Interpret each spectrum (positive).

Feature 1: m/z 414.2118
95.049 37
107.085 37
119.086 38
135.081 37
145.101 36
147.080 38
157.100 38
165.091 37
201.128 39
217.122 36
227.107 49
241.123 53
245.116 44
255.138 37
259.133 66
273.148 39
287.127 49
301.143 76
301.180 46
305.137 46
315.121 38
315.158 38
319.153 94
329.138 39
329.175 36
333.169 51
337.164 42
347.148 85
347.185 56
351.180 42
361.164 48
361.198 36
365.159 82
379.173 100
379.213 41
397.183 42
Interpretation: Ion C20H32NO8+, likely [M+NH4]+ of C20H28O8; structure open. Confidence 0.96. Retention 7.7 min.

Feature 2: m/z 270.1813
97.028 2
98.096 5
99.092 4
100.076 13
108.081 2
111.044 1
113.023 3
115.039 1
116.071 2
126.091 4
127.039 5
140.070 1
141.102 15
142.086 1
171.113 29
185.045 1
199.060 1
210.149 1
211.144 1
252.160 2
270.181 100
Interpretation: Fragment formulas: 171.113 C8H15N2O2+, 141.102 C7H13N2O+, 100.076 C5H10NO+. Ion formula probably C13H24N3O3+. Confidence 0.64. Retention 0.7 min.

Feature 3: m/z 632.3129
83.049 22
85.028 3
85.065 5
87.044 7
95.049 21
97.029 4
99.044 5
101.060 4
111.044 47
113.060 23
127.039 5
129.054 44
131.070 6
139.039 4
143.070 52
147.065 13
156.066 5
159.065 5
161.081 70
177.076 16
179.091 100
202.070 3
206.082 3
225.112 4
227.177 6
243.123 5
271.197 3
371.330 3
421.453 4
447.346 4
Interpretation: By mass alone: 161.081 C7H13O4+, 143.070 C7H11O3+, 129.054 C6H9O3+, 113.060 C6H9O2+, 111.044 C6H7O2+. Candidate ion formulas, none certain: C26H50NO16+, score 0.63. Retention 2.9 min.

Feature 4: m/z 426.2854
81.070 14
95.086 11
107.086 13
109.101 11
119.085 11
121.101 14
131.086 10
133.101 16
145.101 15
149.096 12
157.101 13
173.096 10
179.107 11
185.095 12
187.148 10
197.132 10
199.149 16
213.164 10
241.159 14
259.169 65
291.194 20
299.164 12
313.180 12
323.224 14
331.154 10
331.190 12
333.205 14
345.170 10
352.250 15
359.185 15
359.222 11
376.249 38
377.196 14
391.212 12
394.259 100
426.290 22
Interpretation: Neutral losses: CH4O to 394.259. Ion formula probably C23H40NO6+. Confidence 0.72. Retention 9.0 min.

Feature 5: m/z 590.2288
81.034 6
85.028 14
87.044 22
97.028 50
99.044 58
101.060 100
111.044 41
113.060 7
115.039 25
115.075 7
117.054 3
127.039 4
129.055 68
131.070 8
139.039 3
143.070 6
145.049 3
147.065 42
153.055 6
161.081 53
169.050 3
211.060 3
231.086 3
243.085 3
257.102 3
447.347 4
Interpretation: Ion formula probably C22H40NO17+. Confidence 0.75. Retention 2.4 min.

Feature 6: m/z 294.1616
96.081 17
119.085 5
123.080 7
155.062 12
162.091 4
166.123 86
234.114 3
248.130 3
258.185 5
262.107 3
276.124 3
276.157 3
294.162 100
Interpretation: By mass alone: 166.123 C10H16NO+, 123.080 C8H11O+, 119.085 C9H11+, 96.081 C6H10N+. Candidate ion formulas, none certain: C17H25ClNO+, score 0.32. Retention 6.0 min.

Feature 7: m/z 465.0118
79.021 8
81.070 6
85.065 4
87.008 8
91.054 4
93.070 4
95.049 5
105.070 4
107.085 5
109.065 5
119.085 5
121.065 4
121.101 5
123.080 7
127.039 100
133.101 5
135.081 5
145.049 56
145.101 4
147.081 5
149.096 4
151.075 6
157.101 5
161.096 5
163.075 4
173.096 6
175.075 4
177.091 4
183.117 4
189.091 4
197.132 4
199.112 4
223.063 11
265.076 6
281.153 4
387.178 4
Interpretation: By mass alone: 127.039 C6H7O3+, 123.080 C8H11O+, 119.085 C9H11+, 87.008 C3H3O3+, 81.070 C6H9+. Candidate ion formulas, none certain: C19H13O12S+, score 0.47. Retention 7.1 min.

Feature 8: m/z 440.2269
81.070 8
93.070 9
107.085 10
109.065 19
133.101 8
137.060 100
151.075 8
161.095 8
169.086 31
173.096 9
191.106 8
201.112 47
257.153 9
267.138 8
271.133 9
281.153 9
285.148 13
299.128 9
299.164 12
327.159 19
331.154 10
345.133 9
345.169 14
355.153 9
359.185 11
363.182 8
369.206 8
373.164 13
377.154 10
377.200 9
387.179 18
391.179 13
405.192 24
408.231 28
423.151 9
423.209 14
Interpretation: Ion C22H34NO8+, likely [M+NH4]+ of C22H30O8; structure open. Confidence 0.87. Retention 7.2 min.

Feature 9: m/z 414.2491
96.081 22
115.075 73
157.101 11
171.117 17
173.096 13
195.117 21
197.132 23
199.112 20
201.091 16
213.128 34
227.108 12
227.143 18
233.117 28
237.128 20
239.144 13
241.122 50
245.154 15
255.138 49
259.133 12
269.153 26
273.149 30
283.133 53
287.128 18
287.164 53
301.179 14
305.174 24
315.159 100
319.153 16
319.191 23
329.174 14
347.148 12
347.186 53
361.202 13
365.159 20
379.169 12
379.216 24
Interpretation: Ion formula probably C21H36NO7+. Confidence 0.86. Retention 8.4 min.

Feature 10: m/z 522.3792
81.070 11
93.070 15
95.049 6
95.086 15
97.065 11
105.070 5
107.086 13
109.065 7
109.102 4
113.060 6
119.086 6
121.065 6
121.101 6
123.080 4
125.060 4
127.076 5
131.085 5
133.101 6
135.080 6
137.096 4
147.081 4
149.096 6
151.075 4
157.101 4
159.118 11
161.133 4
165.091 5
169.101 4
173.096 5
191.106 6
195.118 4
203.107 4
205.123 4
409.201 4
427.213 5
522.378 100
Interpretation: Assigned ions: 95.086 C7H11+, 93.070 C7H9+. Ion formula probably C30H52NO6+. Confidence 0.85. Retention 8.3 min.

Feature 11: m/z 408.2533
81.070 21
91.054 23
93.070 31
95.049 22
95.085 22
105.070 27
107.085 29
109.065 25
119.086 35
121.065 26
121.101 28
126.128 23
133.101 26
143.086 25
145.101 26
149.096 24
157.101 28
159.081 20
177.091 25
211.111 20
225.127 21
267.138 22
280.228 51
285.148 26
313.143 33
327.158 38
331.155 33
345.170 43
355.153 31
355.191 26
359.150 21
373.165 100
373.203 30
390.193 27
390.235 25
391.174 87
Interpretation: By mass alone: 121.101 C9H13+, 119.086 C9H11+, 107.085 C8H11+, 105.070 C8H9+, 93.070 C7H9+. Retention 7.0 min.

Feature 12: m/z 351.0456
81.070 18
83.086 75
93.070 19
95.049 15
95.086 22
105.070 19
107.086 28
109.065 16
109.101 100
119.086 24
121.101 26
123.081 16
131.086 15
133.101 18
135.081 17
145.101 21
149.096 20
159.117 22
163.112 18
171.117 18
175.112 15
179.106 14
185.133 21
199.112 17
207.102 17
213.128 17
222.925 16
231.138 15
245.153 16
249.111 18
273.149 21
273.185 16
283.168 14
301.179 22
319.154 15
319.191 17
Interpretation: By mass alone: 121.101 C9H13+, 119.086 C9H11+, 109.101 C8H13+, 107.086 C8H11+, 83.086 C6H11+. Candidate ion formulas, none certain: C14H16BrN4O2+, score 0.35. Retention 9.0 min.

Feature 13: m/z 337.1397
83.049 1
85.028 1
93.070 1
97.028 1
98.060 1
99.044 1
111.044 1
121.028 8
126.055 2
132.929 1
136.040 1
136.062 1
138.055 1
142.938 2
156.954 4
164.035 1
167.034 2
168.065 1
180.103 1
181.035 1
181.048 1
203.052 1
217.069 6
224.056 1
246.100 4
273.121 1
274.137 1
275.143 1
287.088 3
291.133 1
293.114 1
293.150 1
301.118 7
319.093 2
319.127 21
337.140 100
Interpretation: Neutral losses: 2 H2O to 301.118. Ion formula probably C16H21N2O6+. The call may need more than this one scan. Retention 0.7 min.

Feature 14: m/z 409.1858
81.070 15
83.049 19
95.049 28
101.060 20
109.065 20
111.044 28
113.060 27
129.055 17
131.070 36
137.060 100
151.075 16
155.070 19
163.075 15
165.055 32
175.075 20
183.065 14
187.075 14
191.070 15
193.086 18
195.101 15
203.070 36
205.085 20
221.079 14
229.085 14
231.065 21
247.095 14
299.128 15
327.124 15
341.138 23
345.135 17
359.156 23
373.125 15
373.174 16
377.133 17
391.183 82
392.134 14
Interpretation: Main product ions: 137.060 C8H9O2+, 131.070 C6H11O3+. Ion formula probably C21H29O8+. Confidence 0.57. Retention 3.8 min.

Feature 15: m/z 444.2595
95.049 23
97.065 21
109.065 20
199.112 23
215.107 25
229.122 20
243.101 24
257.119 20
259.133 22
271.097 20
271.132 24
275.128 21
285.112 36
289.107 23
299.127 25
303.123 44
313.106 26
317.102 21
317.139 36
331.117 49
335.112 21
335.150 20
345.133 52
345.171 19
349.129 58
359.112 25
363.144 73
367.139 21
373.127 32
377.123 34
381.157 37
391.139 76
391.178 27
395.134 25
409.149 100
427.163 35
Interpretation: By mass alone: 109.065 C7H9O+, 97.065 C6H9O+, 95.049 C6H7O+. Retention 4.8 min.

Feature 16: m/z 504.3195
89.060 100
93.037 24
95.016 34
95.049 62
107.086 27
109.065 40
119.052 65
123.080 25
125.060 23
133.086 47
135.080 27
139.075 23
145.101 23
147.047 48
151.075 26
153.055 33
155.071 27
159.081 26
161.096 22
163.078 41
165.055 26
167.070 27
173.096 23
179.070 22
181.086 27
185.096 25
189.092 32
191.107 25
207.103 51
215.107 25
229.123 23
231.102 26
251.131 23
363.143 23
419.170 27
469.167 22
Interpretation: By mass alone: 155.071 C8H11O3+, 153.055 C8H9O3+, 109.065 C7H9O+, 95.049 C6H7O+, 89.060 C4H9O2+. Retention 6.0 min.

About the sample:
Source given for the study: environmental samples
Instrument: Q Exactive
Method: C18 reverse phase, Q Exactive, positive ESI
Extract: solid phase extraction (PPL), methanol
Material: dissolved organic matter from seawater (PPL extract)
Dataset: Lab ETNP 2017 and 2018
Keywords: DOM, marine metabolomes
